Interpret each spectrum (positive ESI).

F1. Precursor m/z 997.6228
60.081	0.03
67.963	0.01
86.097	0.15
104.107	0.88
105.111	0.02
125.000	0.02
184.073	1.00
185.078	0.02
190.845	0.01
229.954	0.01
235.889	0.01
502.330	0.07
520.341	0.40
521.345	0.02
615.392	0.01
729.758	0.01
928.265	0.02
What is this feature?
By mass alone: 104.107 C5H14NO+, 86.097 C5H12N+. It comes off at 361 s.

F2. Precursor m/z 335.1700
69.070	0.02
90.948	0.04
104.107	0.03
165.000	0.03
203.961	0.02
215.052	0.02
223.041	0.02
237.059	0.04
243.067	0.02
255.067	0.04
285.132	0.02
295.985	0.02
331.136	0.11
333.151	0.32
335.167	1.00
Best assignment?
By mass alone: 104.107 C5H14NO+, 69.070 C5H9+. It comes off at 363 s.

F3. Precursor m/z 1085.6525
86.097	0.14 C5H12N+
104.107	1.00 C5H14NO+
105.111	0.02
146.982	0.13 C2H5NaO4P+
483.251	0.12
507.249	0.11
542.323	0.08
566.321	0.08
Annotation?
Tentative composition C54H100N2NaO14P2+. (p = 0.64). It comes off at 364 s.

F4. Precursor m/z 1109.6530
86.097	0.13 C5H12N+
104.107	1.00 C5H14NO+
146.982	0.07 C2H5NaO4P+
337.172	0.02
483.249	0.03
507.249	0.13
566.320	0.07
722.501	0.02
776.445	0.02
Which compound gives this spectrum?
Tentative composition C56H100N2NaO14P2+. (p = 0.64). It comes off at 364 s.

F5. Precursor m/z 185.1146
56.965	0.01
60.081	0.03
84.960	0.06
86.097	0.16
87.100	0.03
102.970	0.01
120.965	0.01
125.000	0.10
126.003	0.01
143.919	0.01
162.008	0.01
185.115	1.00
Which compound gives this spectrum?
Reads as inorganic or metal-containing ion. A better scan would help confirm this. (p = 0.78). It comes off at 364 s.

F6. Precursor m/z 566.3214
60.081	0.01
67.055	0.01
79.054	0.01
86.097	0.20 C5H12N+
93.070	0.02
104.107	1.00 C5H14NO+
105.070	0.02
105.111	0.02
146.982	0.22 C2H5NaO4P+
383.258	0.03
507.249	0.33 C25H41NaO7P+
508.253	0.05
566.323	0.04 C28H50NNaO7P+ precursor
What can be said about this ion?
Tentatively the lipid LPC 20:4 (C28H50NO7P, [M+Na]+). (p = 0.54). It comes off at 365 s.

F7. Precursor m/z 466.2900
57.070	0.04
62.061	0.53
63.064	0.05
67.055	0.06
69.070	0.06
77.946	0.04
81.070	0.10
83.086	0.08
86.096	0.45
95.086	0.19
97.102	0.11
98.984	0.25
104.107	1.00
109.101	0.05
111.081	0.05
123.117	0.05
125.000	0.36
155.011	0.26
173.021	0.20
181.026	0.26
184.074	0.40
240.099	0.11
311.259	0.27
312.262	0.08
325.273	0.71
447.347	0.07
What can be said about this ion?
By mass alone: 111.081 C7H11O+, 104.107 C5H14NO+, 97.102 C7H13+, 95.086 C7H11+, 86.096 C5H12N+, 83.086 C6H11+, 81.070 C6H9+, 69.070 C5H9+, 67.055 C5H7+, 62.061 C2H8NO+. It comes off at 366 s.

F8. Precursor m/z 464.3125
55.055	0.03
57.070	0.04 C4H9+
60.011	0.02
62.061	1.00 C2H8NO+
67.055	0.11 C5H7+
69.070	0.09 C5H9+
71.086	0.03
75.044	0.02
81.070	0.24 C6H9+
83.086	0.16 C6H11+
86.097	0.02
91.889	0.02
95.086	0.26 C7H11+
97.101	0.13 C7H13+
98.984	0.52 H4O4P+
104.107	0.16 C5H14NO+
109.101	0.15 C8H13+
111.117	0.08 C8H15+
121.101	0.02
123.117	0.08 C9H15+
124.016	0.03
135.117	0.02
137.133	0.02
142.027	0.07 C2H9NO4P+
155.010	0.16 C3H8O5P+
173.021	0.36 C3H10O6P+
184.074	0.04
216.988	0.02
249.258	0.02
283.970	0.02
290.977	0.02
301.099	0.02
305.284	0.02
311.258	0.03
446.303	0.02
447.348	0.03
What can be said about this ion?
Tentatively the lipid LPE O-18:2 (C23H46NO6P, [M+H]+). (p = 0.55). It comes off at 367 s.

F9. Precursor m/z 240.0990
57.034	0.02
57.070	0.03
71.073	0.02
71.086	0.02
81.070	0.01
85.101	0.01
86.097	0.63 C5H12N+
87.100	0.02
95.086	0.02
98.984	0.02
109.101	0.01
125.000	0.65 C2H6O4P+
181.026	0.47 C5H10O5P+
182.030	0.01
184.074	0.05 C5H15NO4P+
240.100	1.00 C8H19NO5P+ precursor
Identity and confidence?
[M]+ of C8H19NO5P; a weak lead is C[N+](C)(C)CCOP(=O)(O)OCCC=O or something close to it. Class: Organic phosphoric acids and derivatives. (p = 0.50). It comes off at 367 s.
Ranked candidates: Glycero-3-phosphocholine, C[N+](C)(C)CCOP(=O)([O-])OCC(O)CO as [M+H-H2O]+: 0.30 | C[N+](C)(C)CCOP(=O)(O)OCCC=O as [M]+: 0.21 | C[N+](C)(C)CCOP(=O)([O-])OCC1CO1 as [M+H]+: 0.06 | 2-oxopropyl 2-(trimethylazaniumyl)ethyl phosphate, CC(=O)COP(=O)([O-])OCC[N+](C)(C)C as [M]+: 0.06 | not listed: 0.37

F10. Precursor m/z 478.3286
55.055	0.02
57.070	0.07 C4H9+
62.060	0.23 C2H8NO+
67.055	0.09 C5H7+
69.070	0.06 C5H9+
71.073	0.07
71.086	0.06 C5H11+
81.070	0.17 C6H9+
83.086	0.08 C6H11+
85.101	0.02
86.097	0.93 C5H12N+
87.100	0.01
93.070	0.04 C7H9+
95.086	0.15 C7H11+
97.101	0.02
98.984	0.02
104.107	0.08 C5H14NO+
107.086	0.02
109.101	0.07 C8H13+
121.101	0.04 C9H13+
123.117	0.02
125.000	0.23 C2H6O4P+
137.133	0.01
155.011	0.04 C3H8O5P+
163.016	0.34 C5H8O4P+
173.023	0.01
181.026	0.06 C5H10O5P+
184.074	0.07 C5H15NO4P+
263.237	0.04 C18H31O+
283.264	0.04 C18H35O2+
306.279	0.07 C20H36NO+
337.274	0.56 C21H37O3+
338.278	0.08
419.257	0.13 C21H40O6P+
420.255	0.02
478.330	1.00 C24H49NO6P+ precursor
Which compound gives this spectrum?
Likely the lipid LPC 16:0 (C24H50NO7P, [M+H-H2O]+). (p = 0.80). It comes off at 368 s.

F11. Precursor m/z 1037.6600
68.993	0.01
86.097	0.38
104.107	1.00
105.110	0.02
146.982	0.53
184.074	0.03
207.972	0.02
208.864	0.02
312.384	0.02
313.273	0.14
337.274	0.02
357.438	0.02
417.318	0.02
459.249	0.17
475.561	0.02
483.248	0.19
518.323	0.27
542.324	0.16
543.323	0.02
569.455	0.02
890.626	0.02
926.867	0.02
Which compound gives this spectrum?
By mass alone: 104.107 C5H14NO+, 86.097 C5H12N+. It comes off at 369 s.

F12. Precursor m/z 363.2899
55.055	0.12 C4H7+
57.034	0.11 C3H5O+
67.055	0.66 C5H7+
69.070	0.33 C5H9+
79.055	0.28 C6H7+
81.070	0.74 C6H9+
83.050	0.06 C5H7O+
83.086	0.10 C6H11+
91.055	0.10 C7H7+
93.070	0.48 C7H9+
95.086	0.60 C7H11+
104.107	0.11
105.070	0.07 C8H9+
107.086	0.26 C8H11+
109.101	0.26 C8H13+
119.086	0.09 C9H11+
121.101	0.12 C9H13+
131.086	0.06 C10H11+
173.133	0.09 C13H17+
272.790	0.08
363.289	1.00 C23H39O3+ precursor
What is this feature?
Ion C23H39O3+, likely [M+H-H2O]+ of C23H40O4; structure open. (p = 0.75). It comes off at 369 s.

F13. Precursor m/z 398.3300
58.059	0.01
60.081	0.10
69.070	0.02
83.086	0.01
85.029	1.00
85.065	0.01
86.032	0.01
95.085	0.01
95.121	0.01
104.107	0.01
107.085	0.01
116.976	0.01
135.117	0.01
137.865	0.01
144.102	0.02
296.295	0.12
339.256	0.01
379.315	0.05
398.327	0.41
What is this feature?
By mass alone: 85.029 C4H5O2+, 60.081 C3H10N+. It comes off at 370 s.

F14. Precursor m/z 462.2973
55.055	0.08 C4H7+
56.050	0.05 C3H6N+
62.060	0.04 C2H8NO+
67.055	0.15 C5H7+
69.070	0.12 C5H9+
70.065	0.10 C4H8N+
79.054	0.06 C6H7+
81.070	0.24 C6H9+
83.086	0.06 C6H11+
84.081	0.09 C5H10N+
93.070	0.11 C7H9+
95.086	0.22 C7H11+
98.984	0.06 H4O4P+
105.070	0.04 C8H9+
107.086	0.07 C8H11+
109.101	0.10 C8H13+
119.086	0.05 C9H11+
121.101	0.12 C9H13+
135.117	0.08 C10H15+
140.143	0.04
142.026	0.06 C2H9NO4P+
147.117	0.03
155.011	0.09 C3H8O5P+
173.022	0.05 C3H10O6P+
178.159	0.04
180.175	0.05 C12H22N+
198.053	0.05 C5H13NO5P+
247.242	0.04 C18H31+
290.284	0.90 C20H36N+
291.287	0.09
308.295	1.00 C20H38NO+
309.298	0.11
388.261	0.12 C20H39NO4P+
444.288	0.46 C23H43NO5P+
445.293	0.05
462.298	0.53 C23H45NO6P+ precursor
Best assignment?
Likely the lipid LPE O-18:3 (C23H44NO6P, [M+H]+). (p = 0.85). It comes off at 370 s.

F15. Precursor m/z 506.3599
60.081	0.04
81.070	0.01
86.097	0.12 C5H12N+
95.086	0.01
104.107	1.00 C5H14NO+
105.110	0.02
125.000	0.07 C2H6O4P+
184.073	0.15 C5H15NO4P+
188.925	0.03
226.941	0.07
244.951	0.02
465.170	0.02
506.361	0.10 C26H53NO6P+ precursor
Which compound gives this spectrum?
Likely the lipid LPC O-18:2 (C26H52NO6P, [M+H]+). (p = 0.78). It comes off at 371 s.

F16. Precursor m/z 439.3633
60.056	0.05
67.055	0.02 C5H7+
69.070	0.02 C5H9+
70.065	0.22 C4H8N+
71.049	0.02 C4H7O+
72.081	0.02 C4H10N+
81.070	0.02 C6H9+
83.086	0.02 C6H11+
95.060	0.01
95.085	0.02 C7H11+
97.076	0.01
97.101	0.01 C7H13+
109.101	0.02 C8H13+
112.087	0.11 C5H10N3+
113.071	0.03 C5H9N2O+
114.103	0.04 C5H12N3+
115.087	0.10 C5H11N2O+
116.071	0.16 C5H10NO2+
121.101	0.02 C9H13+
130.098	0.03 C5H12N3O+
135.117	0.01
157.108	0.01 C6H13N4O+
158.093	0.32 C6H12N3O2+
159.096	0.01
175.119	0.18 C6H15N4O2+
282.279	0.01
336.326	0.01
379.333	0.03 C23H43N2O2+
380.316	0.10 C23H42NO3+
421.355	0.01
422.338	0.09 C24H44N3O3+
423.341	0.01
439.365	1.00 C24H47N4O3+ precursor
Identity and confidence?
Tentatively the lipid FA 18:1 amide of arginine (C24H46N4O3, [M+H]+). (p = 0.53). It comes off at 371 s.

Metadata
Source: Mus musculus
MS platform: Q Exactive
Method: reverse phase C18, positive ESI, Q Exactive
Material: jejunum
Extract: methanol-water (1:1)
Study: ABX 3D Mouse Plates 1-16
Keywords: 3DMouse
Accession: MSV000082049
